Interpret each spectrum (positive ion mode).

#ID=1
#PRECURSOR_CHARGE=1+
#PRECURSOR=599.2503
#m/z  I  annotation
81.0700  6  C6H9+
93.0698  6  C7H9+
97.1014  8  C7H13+
107.0856  9  C8H11+
111.0804  6  C7H11O+
125.0960  16  C8H13O+
139.0756  7  C8H11O2+
153.0912  6  C9H13O2+
189.1124  6
227.1159  18  C11H17NO4+•
269.1281  17  C16H17N2O2+
270.1111  8
271.1074  10  C15H15N2O3+
287.1386  100  C16H19N2O3+
Call: Best ion formula, uncertain: C33H35N4O7+. Estimated probability 0.74. RT = 3.5 min.
Possible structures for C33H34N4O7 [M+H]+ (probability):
C=CC1=C(C)C(=Cc2[nH]c(C(=O)c3[nH]c(C=C4NC(=O)C(C)=C4C=C)c(C)c3CCC(=O)O)c(CCC(=O)O)c2C)NC1=O: 0.32
other: 0.68

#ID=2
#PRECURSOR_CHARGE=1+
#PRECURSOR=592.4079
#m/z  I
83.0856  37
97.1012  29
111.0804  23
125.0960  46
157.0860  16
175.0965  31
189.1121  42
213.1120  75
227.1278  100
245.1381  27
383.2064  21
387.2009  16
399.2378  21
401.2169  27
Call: Low-mass fragments fit 157.0860 C8H13O3+, 125.0960 C8H13O+, 111.0804 C7H11O+, 97.1012 C7H13+, 83.0856 C6H11+. RT = 3.6 min

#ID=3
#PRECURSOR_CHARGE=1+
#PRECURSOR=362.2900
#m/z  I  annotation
67.0545  42  C5H7+
81.0700  44  C6H9+
93.0698  33  C7H9+
97.1012  33  C7H13+
99.0804  33  C6H11O+
109.1012  58  C8H13+
125.0961  48  C8H13O+
149.1325  46  C11H17+
155.1066  45  C9H15O2+
173.1173  100  C9H17O3+
187.1328  61  C10H19O3+
195.1379  60  C12H19O2+
203.1276  41  C10H19O4+
277.2155  66  C18H29O2+ loss of CH11NO3
Call: Likely formula C19H36O5 ([M+NH4]+, ion C19H40NO5+). Likely class: Fatty Acyls. Estimated probability 0.98. RT = 3.6 min

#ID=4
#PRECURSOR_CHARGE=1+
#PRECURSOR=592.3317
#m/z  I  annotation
83.0856  22  C6H11+
97.1012  24  C7H13+
111.0804  11  C7H11O+
125.0961  38  C8H13O+
143.0703  11  C7H11O3+
175.0965  16  C8H15O4+
189.1121  34  C9H17O4+
213.1122  35  C11H17O4+
227.1279  100  C12H19O4+
245.1381  16  C12H21O5+
369.1909  11  C19H29O7+
383.2063  11  C20H31O7+
387.2012  21  C19H31O8+
401.2173  15  C20H33O8+
Call: Best ion formula, uncertain: C28H50NO12+. RT = 3.6 min

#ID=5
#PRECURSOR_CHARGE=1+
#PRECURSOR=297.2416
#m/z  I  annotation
67.0546  71  C5H7+
69.0702  29  C5H9+
81.0700  100  C6H9+
85.1013  22  C6H13+
87.0442  41  C4H7O2+
93.0699  28  C7H9+
95.0855  98  C7H11+
107.0856  31  C8H11+
109.1012  52  C8H13+
113.0961  27  C7H13O+
121.1012  26  C9H13+
123.1168  28  C9H15+
135.1168  30  C10H15+
279.2311  66  C18H31O2+ loss of H2O
Call: A weak lead: FA 18:1;O2, C18H34O4, [M+H-H2O]+. Estimated probability 0.54. RT = 3.6 min

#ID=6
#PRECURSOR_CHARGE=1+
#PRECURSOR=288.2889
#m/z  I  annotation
57.0704  8  C4H9+
69.0702  4  C5H9+
70.0655  4  C4H8N+
71.0858  7  C5H11+
81.0701  4  C6H9+
83.0857  4  C6H11+
88.0757  14  C4H10NO+
95.0854  5  C7H11+
97.1011  4  C7H13+
106.0863  26  C4H12NO2+
109.1013  3  C8H13+
217.1952  6
235.2057  4
288.2892  100  C17H38NO2+ (precursor)
Call: Best ion formula, uncertain: C17H38NO2+. Estimated probability 0.86. RT = 3.6 min.
Possible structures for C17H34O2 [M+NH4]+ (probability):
Methyl hexadecanoate, CCCCCCCCCCCCCCCC(=O)OC: 0.30
FA 17:0, CCCCCCCCCCCCCCCCC(=O)O: 0.20
7-methyl-6-propyltridecanoic acid, CCCCCCC(C)C(CCC)CCCCC(=O)O: 0.03
other: 0.47

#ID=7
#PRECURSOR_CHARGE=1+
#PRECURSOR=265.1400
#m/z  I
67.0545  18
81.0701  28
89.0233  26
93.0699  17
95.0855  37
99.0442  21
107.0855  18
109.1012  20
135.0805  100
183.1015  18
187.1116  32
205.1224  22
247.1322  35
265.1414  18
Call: Low-mass fragments fit 109.1012 C8H13+, 107.0855 C8H11+, 99.0442 C5H7O2+, 95.0855 C7H11+, 93.0699 C7H9+, 89.0233 C3H5O3+, 81.0701 C6H9+, 67.0545 C5H7+. RT = 3.6 min

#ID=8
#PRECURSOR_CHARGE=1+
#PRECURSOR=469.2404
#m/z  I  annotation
93.0698  2  C7H9+
95.0855  2  C7H11+
97.1012  4  C7H13+
99.0441  2  C5H7O2+
107.0854  3  C8H11+
109.1013  2  C8H13+
125.0961  10  C8H13O+
189.1122  6  C9H17O4+
211.0943  9  C9H16NaO4+
225.1098  21  C10H18NaO4+
245.1371  3
267.1199  10  C12H20NaO5+
281.1353  11  C13H22NaO5+
469.2405  100  C22H38NaO9+ (precursor)
Call: Likely formula C22H38O9 ([M+Na]+, ion C22H38NaO9+). Estimated probability 0.88. RT = 3.6 min

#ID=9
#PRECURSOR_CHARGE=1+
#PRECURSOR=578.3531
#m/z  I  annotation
55.0547  25  C4H7+
83.0856  69  C6H11+
97.1012  69  C7H13+
111.0804  40  C7H11O+
125.0961  100  C8H13O+
175.0965  56  C8H15O4+
189.1121  87  C9H17O4+
213.1121  50  C11H17O4+
227.1278  92  C12H19O4+
245.1380  38  C12H21O5+
355.2115  41  C19H31O6+
373.2222  42  C19H33O7+
387.2377  30  C20H35O7+
401.2171  31  C20H33O8+
Call: Best ion formula, uncertain: C28H52NO11+. RT = 3.6 min

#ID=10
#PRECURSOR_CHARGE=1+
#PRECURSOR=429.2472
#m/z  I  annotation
81.0700  21  C6H9+
83.0857  23  C6H11+
93.0699  27  C7H9+
97.1012  55  C7H13+
99.0440  26  C5H7O2+
107.0856  35  C8H11+
125.0961  100  C8H13O+
143.1067  27  C8H15O2+
189.1124  24  C9H17O4+
227.1275  23  C12H19O4+
242.2114  33
272.1852  21
286.2009  25
429.2523  29  C22H37O8+ (precursor)
Call: Likely formula C22H36O8 ([M+H]+, ion C22H37O8+). Estimated probability 0.78. RT = 3.6 min

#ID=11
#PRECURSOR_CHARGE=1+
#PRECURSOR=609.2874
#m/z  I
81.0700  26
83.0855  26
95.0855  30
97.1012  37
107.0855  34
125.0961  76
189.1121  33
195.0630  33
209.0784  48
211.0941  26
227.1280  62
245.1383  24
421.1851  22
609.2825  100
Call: Ranked ion formulas (unconfirmed): C29H46NaO12+ 0.28. Low-mass fragments fit 125.0961 C8H13O+, 107.0855 C8H11+, 97.1012 C7H13+, 95.0855 C7H11+, 83.0855 C6H11+, 81.0700 C6H9+. RT = 3.6 min

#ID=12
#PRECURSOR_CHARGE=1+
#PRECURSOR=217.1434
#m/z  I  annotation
55.0547  16  C4H7+
67.0546  7  C5H7+
69.0338  5  C4H5O+
79.0544  6  C6H7+
81.0700  5  C6H9+
83.0856  19  C6H11+
93.0699  7  C7H9+
97.1012  73  C7H13+
107.0855  27  C8H11+
125.0961  100  C8H13O+ loss of C3H8O3
135.0804  23  C9H11O+ loss of C2H10O3
153.0911  19  C9H13O2+ loss of C2H8O2
157.1224  8  C9H17O2+ (*CCCCCCCC(=O)OC)
203.1277  47  C10H19O4+ loss of CH2
Call: Likely Dimethyl azelate, COC(=O)CCCCCCCC(=O)OC (C11H20O4, [M+H]+). Likely class: Fatty Acyls. Estimated probability 0.71. RT = 3.6 min.
Possible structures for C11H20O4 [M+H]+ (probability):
Dimethyl azelate, COC(=O)CCCCCCCC(=O)OC: 0.71
10-Methoxy-10-oxodecanoic acid, COC(=O)CCCCCCCCC(=O)O: 0.04
other: 0.25

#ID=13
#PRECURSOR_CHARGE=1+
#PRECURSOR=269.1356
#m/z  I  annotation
57.0704  30  C4H9+
67.0546  11  C5H7+
73.0287  11  C3H5O2+
79.0544  8  C6H7+
81.0700  14  C6H9+
93.0699  11  C7H9+
95.0855  10  C7H11+
107.0855  10  C8H11+
109.1012  11  C8H13+
121.1013  9  C9H13+
127.1117  24  C8H15O+
233.1899  11
251.2002  14
269.1355  100  C12H22NaO5+ (precursor)
Call: Best ion formula, uncertain: C12H22NaO5+. Estimated probability 0.59. RT = 3.7 min

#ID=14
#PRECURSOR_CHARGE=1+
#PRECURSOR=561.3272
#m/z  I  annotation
55.0547  28  C4H7+
83.0856  58  C6H11+
93.0699  20  C7H9+
97.1012  61  C7H13+
107.0855  34  C8H11+
111.0804  32  C7H11O+
125.0961  100  C8H13O+
175.0965  41  C8H15O4+
189.1122  70  C9H17O4+
213.1120  36  C11H17O4+
227.1279  84  C12H19O4+
245.1379  30  C12H21O5+
355.2115  26  C19H31O6+
373.2230  30  C19H33O7+
Call: Best ion formula, uncertain: C28H49O11+. RT = 3.7 min

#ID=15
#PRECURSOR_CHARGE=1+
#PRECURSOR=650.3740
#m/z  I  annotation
97.1012  32  C7H13+
107.0852  12  C8H11+
109.1012  19  C8H13+
125.0961  53  C8H13O+
171.1016  13  C9H15O3+
173.1172  14  C9H17O3+
189.1121  52  C9H17O4+
227.1279  100  C12H19O4+
245.1378  16  C12H21O5+
397.2221  13  C21H33O7+
399.2375  13  C21H35O7+
415.2326  22  C21H35O8+
427.2320  20  C22H35O8+
445.2432  25  C22H37O9+
Call: Best ion formula, uncertain: C31H56NO13+. RT = 3.7 min

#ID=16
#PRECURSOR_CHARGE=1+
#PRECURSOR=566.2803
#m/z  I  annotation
69.0338  100  C4H5O+
81.0700  5  C6H9+
83.0858  6  C6H11+
87.0442  12  C4H7O2+
97.1012  14  C7H13+
101.0597  5  C5H9O2+
107.0854  6  C8H11+
125.0960  18  C8H13O+
126.0997  5
155.0704  34  C8H11O3+
173.0812  8  C8H13O4+
189.1121  9  C9H17O4+
259.1175  8  C12H19O6+
388.2411  8
Call: Best ion formula, uncertain: C25H44NO13+. Estimated probability 0.80. RT = 3.7 min

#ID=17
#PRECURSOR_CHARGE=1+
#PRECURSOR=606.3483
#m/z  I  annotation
83.0856  32  C6H11+
97.1012  34  C7H13+
111.0804  16  C7H11O+
125.0961  55  C8H13O+
153.0910  16  C9H13O2+
157.0860  14  C8H13O3+
175.0965  22  C8H15O4+
189.1121  48  C9H17O4+
213.1121  49  C11H17O4+
227.1279  100  C12H19O4+
383.2064  32  C20H31O7+
397.2221  16  C21H33O7+
401.2171  41  C20H33O8+
415.2326  22  C21H35O8+
Call: Best ion formula, uncertain: C29H52NO12+. RT = 3.7 min

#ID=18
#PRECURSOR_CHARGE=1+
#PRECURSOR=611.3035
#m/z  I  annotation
83.0856  11  C6H11+
97.1012  13  C7H13+
107.0855  4  C8H11+
111.0804  5  C7H11O+
125.0961  19  C8H13O+
175.0966  5  C8H15O4+
189.1121  10  C9H17O4+
197.0785  22  C8H14NaO4+
211.0941  44  C9H16NaO4+
213.1121  12  C11H17O4+
227.1279  20  C12H19O4+
423.1988  34  C20H32NaO8+
437.2145  16  C21H34NaO8+
611.3035  100  C29H48NaO12+ (precursor)
Call: Best ion formula, uncertain: C29H48NaO12+. RT = 3.7 min

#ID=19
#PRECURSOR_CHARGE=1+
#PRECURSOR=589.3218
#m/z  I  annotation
55.0547  15  C4H7+
83.0856  41  C6H11+
97.1012  47  C7H13+
107.0855  15  C8H11+
111.0804  20  C7H11O+
125.0961  63  C8H13O+
153.0910  22  C9H13O2+
175.0965  26  C8H15O4+
189.1121  51  C9H17O4+
213.1121  44  C11H17O4+
227.1279  100  C12H19O4+
383.2065  29  C20H31O7+
401.2171  34  C20H33O8+
415.2328  16  C21H35O8+
Call: Best ion formula, uncertain: C29H49O12+. RT = 3.7 min

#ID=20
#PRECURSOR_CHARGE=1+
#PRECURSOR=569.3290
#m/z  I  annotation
81.0700  12  C6H9+
83.0858  12  C6H11+
95.0854  16  C7H11+
97.1012  26  C7H13+
99.0443  12  C5H7O2+
107.0856  23  C8H11+
123.0800  12  C8H11O+
125.0962  36  C8H13O+
183.1002  16
211.0939  15  C9H16NaO4+
227.1269  15  C12H19O4+
381.2238  21  C19H34NaO6+
409.2202  23  C20H34NaO7+
569.3309  100  C28H50NaO10+ (precursor)
Call: Best ion formula, uncertain: C28H50NaO10+. RT = 3.7 min

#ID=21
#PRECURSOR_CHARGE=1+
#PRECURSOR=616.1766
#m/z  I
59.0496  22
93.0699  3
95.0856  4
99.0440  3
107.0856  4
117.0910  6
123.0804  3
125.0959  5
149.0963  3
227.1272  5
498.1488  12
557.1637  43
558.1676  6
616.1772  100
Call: Ranked ion formulas (unconfirmed): C28H30N3O13+ 0.15. Low-mass fragments fit 149.0963 C10H13O+, 125.0959 C8H13O+, 123.0804 C8H11O+, 117.0910 C6H13O2+, 107.0856 C8H11+, 99.0440 C5H7O2+, 95.0856 C7H11+, 93.0699 C7H9+, 59.0496 C3H7O+. RT = 3.7 min

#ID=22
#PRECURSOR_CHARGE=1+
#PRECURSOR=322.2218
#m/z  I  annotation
55.0547  7  C4H7+
89.0598  19  C4H9O2+
97.0649  6  C6H9O+
99.0805  7  C6H11O+
111.0441  36  C6H7O2+
115.0754  23  C6H11O2+
129.0545  12  C6H9O3+
143.0704  23  C7H11O3+
145.1224  21  C8H17O2+
155.0704  28  C8H11O3+
161.0811  22  C7H13O4+
163.1331  13  C8H19O3+
187.0966  100
217.1069  6
Call: Ion formula C15H32NO6+; adduct and structure open. Estimated probability 1.00. RT = 3.7 min

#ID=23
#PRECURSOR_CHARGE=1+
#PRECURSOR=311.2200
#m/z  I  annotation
71.0494  23  C4H7O+
73.0287  85  C3H5O2+
81.0700  27  C6H9+
89.0597  100
93.0699  22  C7H9+
95.0855  27  C7H11+
99.0441  25  C5H7O2+
107.0856  23  C8H11+
109.1012  23  C8H13+
125.0959  21  C8H13O+
127.1117  69  C8H15O+
133.0858  49
155.1067  55  C9H15O2+
293.2101  23  C18H29O3+ loss of H2O
Call: Likely formula C18H30O4 ([M+H]+, ion C18H31O4+). Estimated probability 0.76. RT = 3.7 min

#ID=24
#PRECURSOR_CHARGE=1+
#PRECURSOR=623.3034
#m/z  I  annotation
81.0701  7  C6H9+
93.0700  5  C7H9+
95.0856  7  C7H11+
97.1012  15  C7H13+
107.0853  5  C8H11+
123.0804  12  C8H11O+
125.0961  25  C8H13O+
189.1122  14  C9H17O4+
209.0785  86  C9H14NaO4+
211.0941  28  C9H16NaO4+
227.1277  22  C12H19O4+
435.1991  26  C21H32NaO8+
437.2142  21  C21H34NaO8+
623.3037  100  C30H48NaO12+ (precursor)
Call: Best ion formula, uncertain: C30H48NaO12+. Estimated probability 0.58. RT = 3.7 min

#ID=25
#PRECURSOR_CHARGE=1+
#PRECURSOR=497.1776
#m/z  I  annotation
81.0700  2  C6H9+
93.0700  2  C7H9+
95.0856  2  C7H11+
99.0438  2  C5H7O2+
107.0855  3  C8H11+
109.1011  2  C8H13+
123.0802  2  C8H11O+
125.0961  2  C8H13O+
129.0522  6  C4H10NaO3+
233.0784  41  C11H14NaO4+
234.0818  2
277.0675  4  C12H14NaO6+
381.0946  16  C19H18NaO7+
497.1782  100  C25H30NaO9+ (precursor)
Call: Likely formula C25H30O9 ([M+Na]+, ion C25H30NaO9+). A better scan would help confirm this. Estimated probability 0.83. RT = 3.8 min

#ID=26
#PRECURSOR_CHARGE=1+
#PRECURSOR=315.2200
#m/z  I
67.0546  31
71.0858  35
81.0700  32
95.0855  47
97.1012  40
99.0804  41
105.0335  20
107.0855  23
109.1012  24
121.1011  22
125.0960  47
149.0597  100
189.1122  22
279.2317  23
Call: Low-mass fragments fit 125.0960 C8H13O+, 121.1011 C9H13+, 109.1012 C8H13+, 107.0855 C8H11+, 99.0804 C6H11O+, 97.1012 C7H13+, 95.0855 C7H11+, 81.0700 C6H9+, 71.0858 C5H11+, 67.0546 C5H7+. RT = 3.8 min

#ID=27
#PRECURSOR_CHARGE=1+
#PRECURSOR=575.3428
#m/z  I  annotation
55.0547  19  C4H7+
67.0546  15  C5H7+
83.0856  25  C6H11+
97.1012  68  C7H13+
107.0855  26  C8H11+
125.0961  100  C8H13O+
153.0909  18  C9H13O2+
171.1018  18  C9H15O3+
189.1121  85  C9H17O4+
227.1278  95  C12H19O4+
245.1378  27  C12H21O5+
369.2277  30  C20H33O6+
387.2379  39  C20H35O7+
415.2326  20  C21H35O8+
Call: Best ion formula, uncertain: C29H51O11+. RT = 3.8 min

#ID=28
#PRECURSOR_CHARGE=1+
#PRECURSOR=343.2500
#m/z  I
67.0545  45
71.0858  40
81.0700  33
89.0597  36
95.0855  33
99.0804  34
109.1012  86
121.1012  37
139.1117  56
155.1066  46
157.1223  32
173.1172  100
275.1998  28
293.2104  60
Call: Low-mass fragments fit 139.1117 C9H15O+, 121.1012 C9H13+, 109.1012 C8H13+, 99.0804 C6H11O+, 95.0855 C7H11+, 89.0597 C4H9O2+, 81.0700 C6H9+, 71.0858 C5H11+, 67.0545 C5H7+. Often a marker: 89.0597 (polyethylene glycol unit); isomers are possible. RT = 3.8 min

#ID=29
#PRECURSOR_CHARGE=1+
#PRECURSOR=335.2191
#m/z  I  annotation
71.0858  4  C5H11+
81.0701  6  C6H9+
85.0648  5  C5H9O+
93.0699  4  C7H9+
95.0856  5  C7H11+
98.9841  16
99.0807  5  C6H11O+
107.0854  4  C8H11+
109.0282  4  C6H5O2+
133.1012  4  C10H13+
173.0208  4
261.0367  4
317.2108  4
335.2188  100  C18H32NaO4+ (precursor)
Call: Likely formula C18H32O4 ([M+Na]+, ion C18H32NaO4+). A better scan would help confirm this. Estimated probability 0.90. RT = 3.8 min

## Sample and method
Source given for the study: environmental samples
Acquired on: Q Exactive
Preparation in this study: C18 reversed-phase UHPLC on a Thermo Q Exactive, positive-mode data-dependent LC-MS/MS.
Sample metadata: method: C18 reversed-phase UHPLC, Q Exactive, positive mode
Dataset: EMP 500 Metabolomics
